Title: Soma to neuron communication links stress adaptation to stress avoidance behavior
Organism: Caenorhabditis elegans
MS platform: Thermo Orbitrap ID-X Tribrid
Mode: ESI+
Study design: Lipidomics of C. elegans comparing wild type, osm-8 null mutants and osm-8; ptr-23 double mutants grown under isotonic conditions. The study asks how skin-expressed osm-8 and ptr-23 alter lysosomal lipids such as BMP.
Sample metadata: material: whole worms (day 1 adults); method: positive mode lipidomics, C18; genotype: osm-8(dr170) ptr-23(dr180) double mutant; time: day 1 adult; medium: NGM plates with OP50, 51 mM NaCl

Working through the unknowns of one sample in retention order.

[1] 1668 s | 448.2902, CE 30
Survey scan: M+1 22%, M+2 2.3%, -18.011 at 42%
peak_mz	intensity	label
70.2301	13
88.1119	100
97.0648	31	C6H9O+
108.6442	15
Which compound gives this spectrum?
Composition C22H42NO8+; not identified further. A better scan would help confirm this.

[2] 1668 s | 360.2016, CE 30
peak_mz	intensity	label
59.0512	35
60.0068	27
88.1122	100	C5H14N+
99.0442	37	C5H7O2+
137.0947	30
156.9202	33
Which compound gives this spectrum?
Ion formula probably C17H30NO7+. A better scan would help confirm this. The spectrum may be mixed.

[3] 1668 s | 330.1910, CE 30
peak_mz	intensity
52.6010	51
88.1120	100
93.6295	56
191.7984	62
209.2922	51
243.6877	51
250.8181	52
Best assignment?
Ion formula probably C16H28NO6+. Much of the strong signal is not assigned to this ion. The spectrum may be mixed.

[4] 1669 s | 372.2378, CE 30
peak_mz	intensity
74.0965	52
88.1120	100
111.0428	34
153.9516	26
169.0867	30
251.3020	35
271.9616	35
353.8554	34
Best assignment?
Ion formula probably C19H34NO6+. Another ion of the same compound would help confirm this. The spectrum may be mixed.

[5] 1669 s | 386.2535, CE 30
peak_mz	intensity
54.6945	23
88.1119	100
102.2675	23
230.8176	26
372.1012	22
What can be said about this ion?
Ion formula probably C20H36NO6+. The spectrum may be mixed.

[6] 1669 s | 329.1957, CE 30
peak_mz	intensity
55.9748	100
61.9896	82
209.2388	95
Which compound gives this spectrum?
Ion formula probably C17H29O6+. Another ion of the same compound would help confirm this. Much of the strong signal is not assigned to this ion. The spectrum may be mixed.

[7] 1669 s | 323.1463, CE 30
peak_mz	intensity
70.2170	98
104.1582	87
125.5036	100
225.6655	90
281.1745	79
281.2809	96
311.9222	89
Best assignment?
Ion formula probably C15H24NaO6+. A better scan would help confirm this. Much of the strong signal is not assigned to this ion. The spectrum may be mixed.

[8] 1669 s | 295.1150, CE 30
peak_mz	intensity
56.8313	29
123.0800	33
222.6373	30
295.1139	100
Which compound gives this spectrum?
Composition C13H20NaO6+; not identified further. Another ion of the same compound would help confirm this. The spectrum may be mixed.

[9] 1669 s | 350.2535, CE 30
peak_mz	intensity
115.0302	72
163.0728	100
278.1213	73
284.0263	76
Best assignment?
Ion formula probably C17H36NO6+. A better scan would help confirm this. Much of the strong signal is not assigned to this ion. The spectrum may be mixed.

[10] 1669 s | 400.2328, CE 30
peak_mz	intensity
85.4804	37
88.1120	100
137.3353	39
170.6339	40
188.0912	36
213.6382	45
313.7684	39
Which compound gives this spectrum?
Ion formula probably C20H34NO7+. Much of the strong signal is not assigned to this ion. The spectrum may be mixed.

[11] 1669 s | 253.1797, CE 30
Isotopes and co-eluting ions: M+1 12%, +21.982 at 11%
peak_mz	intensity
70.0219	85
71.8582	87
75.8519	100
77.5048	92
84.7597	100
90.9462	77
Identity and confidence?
Ion formula probably C15H25O3+. A better scan would help confirm this. Much of the strong signal is not assigned to this ion.

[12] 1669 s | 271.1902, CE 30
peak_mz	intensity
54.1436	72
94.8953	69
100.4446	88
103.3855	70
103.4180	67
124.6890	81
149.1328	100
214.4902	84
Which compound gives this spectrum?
Ion formula probably C15H27O4+. A better scan would help confirm this. Much of the strong signal is not assigned to this ion. The spectrum may be mixed.

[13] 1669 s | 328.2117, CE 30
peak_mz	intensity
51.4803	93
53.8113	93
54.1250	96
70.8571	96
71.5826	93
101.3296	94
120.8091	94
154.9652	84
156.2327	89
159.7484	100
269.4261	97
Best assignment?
Ion formula probably C17H30NO5+. A better scan would help confirm this. Much of the strong signal is not assigned to this ion. The spectrum may be mixed.

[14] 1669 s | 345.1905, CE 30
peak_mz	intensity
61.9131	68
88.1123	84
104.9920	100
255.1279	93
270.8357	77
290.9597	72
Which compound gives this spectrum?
Ion formula probably C17H29O7+. Another ion of the same compound would help confirm this. Much of the strong signal is not assigned to this ion. The spectrum may be mixed.

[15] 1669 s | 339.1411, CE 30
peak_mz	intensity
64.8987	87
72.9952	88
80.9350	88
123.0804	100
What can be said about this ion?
Composition C15H24NaO7+; not identified further. Another ion of the same compound would help confirm this. Much of the strong signal is not assigned to this ion. The spectrum may be mixed.
